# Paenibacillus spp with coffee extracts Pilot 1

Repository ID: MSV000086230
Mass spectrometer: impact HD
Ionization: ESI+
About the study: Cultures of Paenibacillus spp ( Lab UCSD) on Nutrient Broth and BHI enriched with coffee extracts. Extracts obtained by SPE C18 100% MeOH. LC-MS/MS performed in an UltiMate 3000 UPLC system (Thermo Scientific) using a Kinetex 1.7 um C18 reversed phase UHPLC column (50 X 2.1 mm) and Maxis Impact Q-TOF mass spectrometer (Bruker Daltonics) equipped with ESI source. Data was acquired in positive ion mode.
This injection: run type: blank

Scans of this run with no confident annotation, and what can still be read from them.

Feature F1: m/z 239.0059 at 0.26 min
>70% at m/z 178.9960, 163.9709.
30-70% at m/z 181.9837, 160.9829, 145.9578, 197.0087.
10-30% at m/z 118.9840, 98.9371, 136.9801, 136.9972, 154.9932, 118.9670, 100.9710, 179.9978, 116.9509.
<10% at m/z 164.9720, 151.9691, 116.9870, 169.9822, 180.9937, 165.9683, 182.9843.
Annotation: Reads as inorganic or metal-containing ion.

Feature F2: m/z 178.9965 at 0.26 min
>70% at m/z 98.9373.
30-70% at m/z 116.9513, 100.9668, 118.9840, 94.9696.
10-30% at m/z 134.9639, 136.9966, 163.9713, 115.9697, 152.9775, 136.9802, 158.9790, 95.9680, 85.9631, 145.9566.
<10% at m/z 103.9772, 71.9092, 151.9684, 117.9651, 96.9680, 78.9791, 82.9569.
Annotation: Reads as inorganic or metal-containing ion.

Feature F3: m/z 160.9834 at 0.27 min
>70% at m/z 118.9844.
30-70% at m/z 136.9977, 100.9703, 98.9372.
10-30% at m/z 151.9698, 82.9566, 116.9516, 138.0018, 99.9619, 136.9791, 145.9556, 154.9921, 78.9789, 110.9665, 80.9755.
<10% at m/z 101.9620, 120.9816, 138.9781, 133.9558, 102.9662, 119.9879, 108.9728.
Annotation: Reads as inorganic or metal-containing ion.

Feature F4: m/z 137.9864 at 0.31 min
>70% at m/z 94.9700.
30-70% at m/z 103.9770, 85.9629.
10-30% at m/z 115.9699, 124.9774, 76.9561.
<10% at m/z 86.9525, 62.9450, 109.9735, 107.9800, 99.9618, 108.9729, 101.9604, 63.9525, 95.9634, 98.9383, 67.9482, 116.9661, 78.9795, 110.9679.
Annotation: Reads as inorganic or metal-containing ion.

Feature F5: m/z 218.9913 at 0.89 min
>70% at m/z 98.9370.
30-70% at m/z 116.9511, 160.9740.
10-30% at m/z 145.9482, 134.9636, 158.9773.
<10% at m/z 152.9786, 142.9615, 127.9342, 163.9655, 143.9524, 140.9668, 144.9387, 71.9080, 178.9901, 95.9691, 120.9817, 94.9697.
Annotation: Reads as inorganic or metal-containing ion.

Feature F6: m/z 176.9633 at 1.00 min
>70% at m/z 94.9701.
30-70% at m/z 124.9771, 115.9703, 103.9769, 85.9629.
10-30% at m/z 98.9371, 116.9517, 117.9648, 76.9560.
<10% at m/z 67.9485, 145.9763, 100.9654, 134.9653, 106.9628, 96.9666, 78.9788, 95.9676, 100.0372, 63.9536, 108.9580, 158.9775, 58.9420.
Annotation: Reads as inorganic or metal-containing ion.

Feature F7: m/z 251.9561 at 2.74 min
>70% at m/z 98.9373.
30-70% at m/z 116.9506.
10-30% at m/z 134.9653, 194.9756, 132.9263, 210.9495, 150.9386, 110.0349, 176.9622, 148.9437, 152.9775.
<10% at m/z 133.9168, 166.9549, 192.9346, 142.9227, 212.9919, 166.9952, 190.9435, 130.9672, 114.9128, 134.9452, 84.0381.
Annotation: Reads as inorganic or metal-containing ion.

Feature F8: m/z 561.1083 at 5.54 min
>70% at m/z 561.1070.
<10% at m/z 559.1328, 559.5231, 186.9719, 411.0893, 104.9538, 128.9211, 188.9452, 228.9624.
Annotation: Reads as inorganic or metal-containing ion.

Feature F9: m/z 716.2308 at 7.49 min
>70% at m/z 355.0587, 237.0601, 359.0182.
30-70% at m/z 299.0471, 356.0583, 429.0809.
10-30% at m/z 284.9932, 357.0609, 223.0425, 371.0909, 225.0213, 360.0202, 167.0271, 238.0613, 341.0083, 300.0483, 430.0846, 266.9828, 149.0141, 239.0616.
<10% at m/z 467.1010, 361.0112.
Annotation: Tentative formulas, best first: C33H38N3O15+ 0.09.

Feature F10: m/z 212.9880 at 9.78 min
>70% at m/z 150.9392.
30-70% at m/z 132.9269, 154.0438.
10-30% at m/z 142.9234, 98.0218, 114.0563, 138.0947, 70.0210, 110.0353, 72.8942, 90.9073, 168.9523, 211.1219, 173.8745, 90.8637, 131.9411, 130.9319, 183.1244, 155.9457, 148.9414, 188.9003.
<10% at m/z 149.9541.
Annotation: Reads as inorganic or metal-containing ion.

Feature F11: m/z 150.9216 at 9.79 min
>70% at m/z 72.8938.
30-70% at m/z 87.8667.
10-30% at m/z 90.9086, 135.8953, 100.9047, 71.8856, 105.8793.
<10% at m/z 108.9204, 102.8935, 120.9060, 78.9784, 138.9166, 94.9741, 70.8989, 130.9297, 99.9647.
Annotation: Reads as inorganic or metal-containing ion.

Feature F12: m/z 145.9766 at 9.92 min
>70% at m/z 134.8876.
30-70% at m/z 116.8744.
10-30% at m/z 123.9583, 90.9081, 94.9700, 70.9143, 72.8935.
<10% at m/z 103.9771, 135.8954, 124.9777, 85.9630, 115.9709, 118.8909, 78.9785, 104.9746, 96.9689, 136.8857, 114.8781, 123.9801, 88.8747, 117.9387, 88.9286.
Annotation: Reads as inorganic or metal-containing ion.
